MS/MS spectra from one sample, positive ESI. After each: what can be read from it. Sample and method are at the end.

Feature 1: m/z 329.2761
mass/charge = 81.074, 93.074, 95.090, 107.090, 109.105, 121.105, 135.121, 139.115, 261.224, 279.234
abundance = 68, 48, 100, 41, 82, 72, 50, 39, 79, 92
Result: No confident formula. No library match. tR 6.6 min.

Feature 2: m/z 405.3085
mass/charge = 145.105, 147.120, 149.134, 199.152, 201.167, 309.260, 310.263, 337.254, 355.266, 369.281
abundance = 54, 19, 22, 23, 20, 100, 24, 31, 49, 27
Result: No confident formula. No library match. tR 6.8 min.

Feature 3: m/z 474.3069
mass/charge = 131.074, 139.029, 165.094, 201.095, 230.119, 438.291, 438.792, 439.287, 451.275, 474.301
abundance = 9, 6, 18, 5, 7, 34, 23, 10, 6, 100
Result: No confident formula. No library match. tR 7.1 min.

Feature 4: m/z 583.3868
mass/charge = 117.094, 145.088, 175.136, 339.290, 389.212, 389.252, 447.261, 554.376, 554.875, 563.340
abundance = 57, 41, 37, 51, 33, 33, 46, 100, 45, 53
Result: No confident formula. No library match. tR 7.9 min.

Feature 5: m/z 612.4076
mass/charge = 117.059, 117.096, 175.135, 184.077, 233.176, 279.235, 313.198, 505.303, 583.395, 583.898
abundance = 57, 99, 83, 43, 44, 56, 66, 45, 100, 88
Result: No confident formula. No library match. tR 8.1 min.

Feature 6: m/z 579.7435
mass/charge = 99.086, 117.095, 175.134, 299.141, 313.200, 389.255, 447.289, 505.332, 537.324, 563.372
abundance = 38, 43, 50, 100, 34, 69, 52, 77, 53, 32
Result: No confident formula. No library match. tR 8.9 min.

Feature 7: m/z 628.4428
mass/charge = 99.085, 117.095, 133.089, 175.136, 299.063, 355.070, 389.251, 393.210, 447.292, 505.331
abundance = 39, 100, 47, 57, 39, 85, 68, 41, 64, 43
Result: Likely siloxane background ion. tR 9.0 min.

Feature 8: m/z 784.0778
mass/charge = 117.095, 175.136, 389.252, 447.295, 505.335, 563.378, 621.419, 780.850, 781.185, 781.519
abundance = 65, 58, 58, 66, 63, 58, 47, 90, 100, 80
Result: No confident formula. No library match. tR 9.5 min.

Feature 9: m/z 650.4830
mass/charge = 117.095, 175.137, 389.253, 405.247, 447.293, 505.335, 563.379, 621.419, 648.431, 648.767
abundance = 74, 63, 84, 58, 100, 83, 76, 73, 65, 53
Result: Formula candidates: C41H64NO5+ (65% of fragment height). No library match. tR 10.1 min.

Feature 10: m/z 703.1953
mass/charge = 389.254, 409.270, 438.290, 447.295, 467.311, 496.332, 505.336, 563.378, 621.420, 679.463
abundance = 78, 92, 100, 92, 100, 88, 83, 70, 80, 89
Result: No confident formula. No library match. tR 11.5 min.

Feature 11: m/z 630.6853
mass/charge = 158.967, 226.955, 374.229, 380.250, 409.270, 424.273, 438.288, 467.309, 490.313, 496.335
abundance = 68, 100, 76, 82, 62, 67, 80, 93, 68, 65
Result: Likely inorganic or metal-containing ion. This scan alone may not settle the call. tR 11.6 min.

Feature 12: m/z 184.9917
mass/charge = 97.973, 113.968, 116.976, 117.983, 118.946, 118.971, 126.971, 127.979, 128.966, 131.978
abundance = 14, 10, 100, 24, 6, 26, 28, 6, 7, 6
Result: Likely inorganic or metal-containing ion. tR 12.4 min.

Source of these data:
Organism: Mus musculus
Acquired on: impact
Preparation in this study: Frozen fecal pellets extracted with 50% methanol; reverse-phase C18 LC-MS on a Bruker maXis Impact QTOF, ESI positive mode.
Latitude and longitude as deposited: 32.84 N, 117.26 W
Time: day 35 post-infection
Infection phase: post
Health: healthy
Method: LC-MS C18 positive ESI, maXis Impact
Material: feces
Treatment: uninfected control
Extract: 50% methanol
